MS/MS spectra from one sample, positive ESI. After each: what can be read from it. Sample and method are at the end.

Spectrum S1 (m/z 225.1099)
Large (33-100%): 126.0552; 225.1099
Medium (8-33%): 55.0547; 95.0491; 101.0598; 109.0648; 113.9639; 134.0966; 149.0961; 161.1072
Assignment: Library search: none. No formula scored well. Low-mass fragments fit 161.1072 C10H13N2+, 134.0966 C9H12N+, 101.0598 C5H9O2+, 55.0547 C4H7+. RT 1.5 min.

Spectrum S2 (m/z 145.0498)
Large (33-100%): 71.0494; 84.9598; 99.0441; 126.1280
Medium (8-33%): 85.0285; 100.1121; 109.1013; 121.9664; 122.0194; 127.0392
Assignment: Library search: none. No formula scored well. Mass differences fit H2O to 127.0392, CH2O2 to 99.0441, C2H4O2 to 85.0285, C2H2O3 to 71.0494. Low-mass fragments fit 127.0392 C6H7O3+, 99.0441 C5H7O2+, 85.0285 C4H5O2+, 71.0494 C4H7O+. RT 1.5 min.

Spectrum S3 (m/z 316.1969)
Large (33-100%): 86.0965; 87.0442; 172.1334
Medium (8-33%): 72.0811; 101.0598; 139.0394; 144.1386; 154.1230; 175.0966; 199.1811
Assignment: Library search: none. No formula scored well. Low-mass fragments fit 101.0598 C5H9O2+, 87.0442 C4H7O2+, 86.0965 C5H12N+, 72.0811 C4H10N+. RT 1.5 min.

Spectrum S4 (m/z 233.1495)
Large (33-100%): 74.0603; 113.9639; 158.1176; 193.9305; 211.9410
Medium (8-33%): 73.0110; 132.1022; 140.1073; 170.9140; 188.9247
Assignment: Likely formula C10H20N2O4 ([M+H]+, ion C10H21N2O4+). Some main peaks are unassigned, so the spectrum may be mixed. RT 1.5 min.

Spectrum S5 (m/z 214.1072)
Large (33-100%): 99.0441 [C5H7O2+]; 100.0757 [C5H10NO+]; 181.0861; 183.1020; 198.1130
Medium (8-33%): 98.0601 [C5H8NO+]; 101.0597 [C5H9O2+]; 111.0806 [C7H11O+]; 126.0916 [C7H12NO+ (loss of C3H4O3)]; 165.0911
Assignment: Ion formula probably C10H16NO4+. Estimated probability 0.63. RT 1.5 min.

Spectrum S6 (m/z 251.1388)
Large (33-100%): 123.0919 [C7H11N2+]; 251.1388 [C13H19N2O3+ precursor]
Medium (8-33%): 101.0599 [C5H9O2+]; 121.0761 [C7H9N2+]; 130.0866 [C6H12NO2+]; 135.0917 [C8H11N2+]; 152.0708 [C8H10NO2+ (loss of C5H9NO)]; 206.1175 [C12H16NO2+ (loss of CH3NO)]; 233.1282 [C13H17N2O2+ (loss of H2O)]; 234.1603
Assignment: Likely formula C13H18N2O3 ([M+H]+, ion C13H19N2O3+). Estimated probability 0.85. RT 1.5 min.

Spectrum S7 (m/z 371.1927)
Large (33-100%): 143.0706 [C7H11O3+]; 371.1927 [C16H27N4O6+ precursor]
Medium (8-33%): 85.0285 [C4H5O2+]
Small (0-8%): 59.0496 [C3H7O+]; 87.0442 [C4H7O2+]; 101.0598 [C5H9O2+]; 113.0599 [C6H9O2+]; 167.0703 [C9H11O3+]; 185.0813 [C9H13O4+]; 247.1187 [C11H19O6+]
Assignment: Ion formula probably C16H27N4O6+. This ion alone may not settle the call. Estimated probability 0.75. RT 1.5 min.

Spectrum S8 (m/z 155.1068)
Large (33-100%): 72.9375; 81.0701 [C6H9+ (loss of C3H6O2)]; 95.0856 [C7H11+ (loss of C2H4O2)]; 97.0649 [C6H9O+ (loss of C3H6O)]; 99.0441 [C5H7O2+ (loss of C4H8)]; 109.0650 [C7H9O+ (loss of C2H6O)]; 111.0442 [C6H7O2+ (loss of C3H8)]; 113.9639; 155.1069 [C9H15O2+ precursor]
Medium (8-33%): 95.0492 [C6H7O+ (loss of C3H8O)]
Assignment: The ion is C9H15O2+. May be an in-source fragment. Estimated probability 1.00. RT 1.5 min.

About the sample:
Source: Homo sapiens
Instrument: Q Exactive
Study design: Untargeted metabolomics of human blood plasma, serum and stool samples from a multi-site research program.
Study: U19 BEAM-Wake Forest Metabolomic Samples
